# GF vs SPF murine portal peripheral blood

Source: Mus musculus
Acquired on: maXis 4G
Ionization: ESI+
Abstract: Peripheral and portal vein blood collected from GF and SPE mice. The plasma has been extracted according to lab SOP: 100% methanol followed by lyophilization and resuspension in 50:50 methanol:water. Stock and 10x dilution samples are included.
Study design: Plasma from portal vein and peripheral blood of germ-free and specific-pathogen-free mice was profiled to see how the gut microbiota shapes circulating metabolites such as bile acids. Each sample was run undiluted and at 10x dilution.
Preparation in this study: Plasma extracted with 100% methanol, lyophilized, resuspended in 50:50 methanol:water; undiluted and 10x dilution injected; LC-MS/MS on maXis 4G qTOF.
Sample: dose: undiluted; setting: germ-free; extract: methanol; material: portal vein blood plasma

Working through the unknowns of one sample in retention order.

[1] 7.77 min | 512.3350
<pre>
184.0731, 100% C5H15NO4P+
512.3405, 26%
104.1101, 20%
185.0757, 18%
509.3440, 15%
462.2717, 15%
253.9182, 9%
231.0957, 9%
125.0051, 8%
236.0759, 8%
469.0655, 7%
373.2256, 7%
510.3361, 7%
291.1520, 6%
317.0944, 6%
133.0964, 6%
472.7047, 6%
295.7184, 6%
</pre>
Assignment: Ion formula probably C24H51NO8P+.

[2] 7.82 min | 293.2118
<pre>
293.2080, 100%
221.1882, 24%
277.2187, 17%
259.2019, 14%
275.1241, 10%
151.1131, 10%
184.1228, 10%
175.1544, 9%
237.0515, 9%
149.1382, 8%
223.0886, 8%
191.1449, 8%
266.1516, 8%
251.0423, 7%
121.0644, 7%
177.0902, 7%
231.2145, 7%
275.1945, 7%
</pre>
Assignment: Unknown.

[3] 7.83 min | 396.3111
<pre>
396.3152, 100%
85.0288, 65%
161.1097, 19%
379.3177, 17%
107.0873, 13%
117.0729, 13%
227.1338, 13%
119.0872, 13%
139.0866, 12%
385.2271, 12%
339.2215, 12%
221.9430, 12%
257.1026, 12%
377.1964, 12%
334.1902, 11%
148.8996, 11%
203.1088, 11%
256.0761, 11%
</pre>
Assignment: Fragments with one fitting formula: 85.0288 C4H5O2+.

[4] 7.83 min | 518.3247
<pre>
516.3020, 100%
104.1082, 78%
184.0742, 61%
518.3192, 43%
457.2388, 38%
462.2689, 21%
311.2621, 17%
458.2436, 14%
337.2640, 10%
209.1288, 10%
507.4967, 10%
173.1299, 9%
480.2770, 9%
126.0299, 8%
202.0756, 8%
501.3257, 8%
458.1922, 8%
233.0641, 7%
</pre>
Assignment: Ion formula C26H49NO7P+; adduct and structure open. This scan alone may not settle the call.

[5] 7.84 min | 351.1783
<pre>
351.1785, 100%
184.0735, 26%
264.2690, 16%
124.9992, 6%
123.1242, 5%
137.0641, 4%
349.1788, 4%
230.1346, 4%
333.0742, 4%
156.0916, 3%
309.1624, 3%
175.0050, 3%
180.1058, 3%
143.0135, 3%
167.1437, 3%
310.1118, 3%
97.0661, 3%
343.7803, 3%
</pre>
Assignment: Fragments with one fitting formula: 167.1437 C11H19O+.

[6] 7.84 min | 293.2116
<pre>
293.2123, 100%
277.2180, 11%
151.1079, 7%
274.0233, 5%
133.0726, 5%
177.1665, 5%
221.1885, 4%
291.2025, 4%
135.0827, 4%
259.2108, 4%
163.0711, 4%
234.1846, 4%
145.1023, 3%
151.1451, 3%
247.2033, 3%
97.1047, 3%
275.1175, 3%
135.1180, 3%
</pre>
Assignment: Unassigned.

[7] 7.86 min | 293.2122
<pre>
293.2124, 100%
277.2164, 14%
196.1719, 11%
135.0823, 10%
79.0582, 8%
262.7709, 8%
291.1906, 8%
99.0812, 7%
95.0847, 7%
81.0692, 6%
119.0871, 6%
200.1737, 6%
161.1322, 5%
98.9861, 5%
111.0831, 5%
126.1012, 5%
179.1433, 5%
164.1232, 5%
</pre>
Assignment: Fragments with one fitting formula: 99.0812 C6H11O+.

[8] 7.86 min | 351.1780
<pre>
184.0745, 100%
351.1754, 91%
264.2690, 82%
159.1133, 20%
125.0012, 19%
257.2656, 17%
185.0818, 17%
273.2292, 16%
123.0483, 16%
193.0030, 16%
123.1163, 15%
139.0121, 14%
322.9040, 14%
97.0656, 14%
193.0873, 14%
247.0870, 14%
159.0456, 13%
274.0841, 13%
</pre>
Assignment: Fragments with one fitting formula: 159.1133 C7H15N2O2+, 97.0656 C6H9O+.

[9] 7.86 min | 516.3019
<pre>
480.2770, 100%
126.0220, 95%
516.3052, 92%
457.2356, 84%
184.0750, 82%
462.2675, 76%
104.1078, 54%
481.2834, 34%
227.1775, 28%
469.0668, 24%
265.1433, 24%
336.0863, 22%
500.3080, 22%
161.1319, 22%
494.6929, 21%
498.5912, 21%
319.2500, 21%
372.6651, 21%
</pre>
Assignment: Fragments with one fitting formula: 104.1078 C5H14NO+.

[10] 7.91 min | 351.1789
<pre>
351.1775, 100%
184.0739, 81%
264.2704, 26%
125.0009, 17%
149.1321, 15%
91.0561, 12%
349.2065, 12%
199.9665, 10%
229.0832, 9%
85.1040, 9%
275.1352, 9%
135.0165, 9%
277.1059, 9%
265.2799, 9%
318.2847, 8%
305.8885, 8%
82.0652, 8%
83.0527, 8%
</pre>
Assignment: Fragments with one fitting formula: 82.0652 C5H8N+.

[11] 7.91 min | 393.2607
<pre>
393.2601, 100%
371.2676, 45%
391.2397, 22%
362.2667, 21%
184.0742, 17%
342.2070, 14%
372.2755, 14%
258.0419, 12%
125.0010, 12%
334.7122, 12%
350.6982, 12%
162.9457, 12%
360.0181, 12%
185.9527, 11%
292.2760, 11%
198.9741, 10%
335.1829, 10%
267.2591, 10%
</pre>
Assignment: Unassigned.

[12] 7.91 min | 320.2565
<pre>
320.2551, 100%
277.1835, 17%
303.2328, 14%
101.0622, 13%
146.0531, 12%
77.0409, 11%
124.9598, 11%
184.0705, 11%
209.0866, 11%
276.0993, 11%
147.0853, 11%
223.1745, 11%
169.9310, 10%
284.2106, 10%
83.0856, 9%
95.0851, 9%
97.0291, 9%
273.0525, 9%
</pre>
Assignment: Fragments with one fitting formula: 97.0291 C5H5O2+, 83.0856 C6H11+.

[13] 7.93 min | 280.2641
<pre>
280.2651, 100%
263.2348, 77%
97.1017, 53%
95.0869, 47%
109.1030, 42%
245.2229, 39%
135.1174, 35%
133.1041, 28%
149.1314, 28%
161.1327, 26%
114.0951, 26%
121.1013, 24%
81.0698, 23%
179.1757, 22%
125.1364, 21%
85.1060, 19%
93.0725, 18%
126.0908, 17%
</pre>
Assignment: Ion formula probably C18H34NO+.

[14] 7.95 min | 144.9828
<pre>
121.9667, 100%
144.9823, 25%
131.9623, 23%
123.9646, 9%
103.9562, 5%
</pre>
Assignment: Reads as inorganic or metal-containing ion.

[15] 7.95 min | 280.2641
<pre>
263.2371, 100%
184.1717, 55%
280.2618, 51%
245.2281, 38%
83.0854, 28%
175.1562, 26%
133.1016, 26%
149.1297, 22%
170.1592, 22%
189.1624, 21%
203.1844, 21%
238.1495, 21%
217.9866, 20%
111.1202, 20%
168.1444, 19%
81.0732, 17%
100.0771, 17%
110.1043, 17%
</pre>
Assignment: Losses from the precursor: H2O + NH3 to 245.2281. Fragments with one fitting formula: 83.0854 C6H11+.

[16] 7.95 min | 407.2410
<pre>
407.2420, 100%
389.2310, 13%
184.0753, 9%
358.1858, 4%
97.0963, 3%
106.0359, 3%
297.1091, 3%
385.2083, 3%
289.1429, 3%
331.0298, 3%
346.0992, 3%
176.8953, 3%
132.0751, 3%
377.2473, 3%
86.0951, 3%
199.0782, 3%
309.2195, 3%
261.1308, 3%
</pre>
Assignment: Unknown.

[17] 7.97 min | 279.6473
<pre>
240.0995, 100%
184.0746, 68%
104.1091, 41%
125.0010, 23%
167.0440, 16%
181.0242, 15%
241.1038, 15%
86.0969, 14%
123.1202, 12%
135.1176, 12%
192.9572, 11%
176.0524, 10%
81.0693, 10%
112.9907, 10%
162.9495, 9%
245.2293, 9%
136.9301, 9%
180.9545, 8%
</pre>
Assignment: Unassigned.

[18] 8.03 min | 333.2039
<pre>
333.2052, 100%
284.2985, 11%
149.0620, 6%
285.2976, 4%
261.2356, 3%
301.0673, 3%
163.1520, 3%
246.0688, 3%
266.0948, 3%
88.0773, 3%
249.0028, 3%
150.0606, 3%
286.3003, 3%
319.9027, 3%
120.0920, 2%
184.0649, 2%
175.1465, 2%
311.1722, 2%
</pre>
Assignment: No annotation.

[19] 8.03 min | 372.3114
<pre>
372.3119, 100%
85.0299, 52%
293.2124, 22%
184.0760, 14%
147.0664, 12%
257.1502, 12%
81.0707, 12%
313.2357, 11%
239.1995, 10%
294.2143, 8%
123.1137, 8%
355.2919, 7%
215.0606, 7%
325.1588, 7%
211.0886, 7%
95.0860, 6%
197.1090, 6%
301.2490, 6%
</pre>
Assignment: Ion formula C21H42NO4+; adduct and structure open. This scan alone may not settle the call.

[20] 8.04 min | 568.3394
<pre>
184.0739, 100% C5H15NO4P+
568.3392, 30% C30H51NO7P+ (precursor)
185.0757, 10%
125.0017, 6%
86.0978, 4%
566.3181, 4%
385.2685, 3%
155.0073, 2%
106.0503, 2%
</pre>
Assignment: A weak lead: LPC 22:6, C30H50NO7P, [M+H]+. This scan alone may not settle the call.

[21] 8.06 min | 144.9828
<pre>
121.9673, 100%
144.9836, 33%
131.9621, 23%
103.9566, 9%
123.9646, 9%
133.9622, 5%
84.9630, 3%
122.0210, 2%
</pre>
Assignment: Ion formula probably C5H2N2NaS+. The call may need more than this one scan. Much of the strong signal is not assigned to this ion.

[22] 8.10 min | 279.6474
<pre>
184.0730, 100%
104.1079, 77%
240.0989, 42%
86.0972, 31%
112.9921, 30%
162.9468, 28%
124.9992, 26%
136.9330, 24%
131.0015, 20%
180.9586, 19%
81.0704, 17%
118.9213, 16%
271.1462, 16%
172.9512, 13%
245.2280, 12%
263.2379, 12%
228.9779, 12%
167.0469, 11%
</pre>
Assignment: Unknown.

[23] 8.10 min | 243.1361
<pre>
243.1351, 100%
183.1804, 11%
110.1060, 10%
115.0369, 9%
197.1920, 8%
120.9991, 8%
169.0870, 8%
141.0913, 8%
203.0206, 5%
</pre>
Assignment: Ion formula probably C14H20NaO2+. This ion alone may not settle the call.

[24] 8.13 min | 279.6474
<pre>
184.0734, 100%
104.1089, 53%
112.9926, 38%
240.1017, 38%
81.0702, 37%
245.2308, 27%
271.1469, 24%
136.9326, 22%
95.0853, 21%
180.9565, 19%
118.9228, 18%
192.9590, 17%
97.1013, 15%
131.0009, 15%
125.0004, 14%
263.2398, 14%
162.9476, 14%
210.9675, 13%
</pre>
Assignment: No confident match or formula.

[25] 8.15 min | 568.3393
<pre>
568.3395, 100% C30H51NO7P+ (precursor)
184.0740, 82% C5H15NO4P+
104.1082, 48% C5H14NO+
124.9997, 8% C2H6O4P+
566.3177, 8%
550.3273, 6%
507.2568, 5%
185.0780, 5%
86.0977, 4% C5H12N+
105.1100, 3%
87.0996, 2%
146.9832, 2%
551.3259, 2%
</pre>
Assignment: A weak lead: LPC 22:6, C30H50NO7P, [M+H]+. This scan alone may not settle the call.
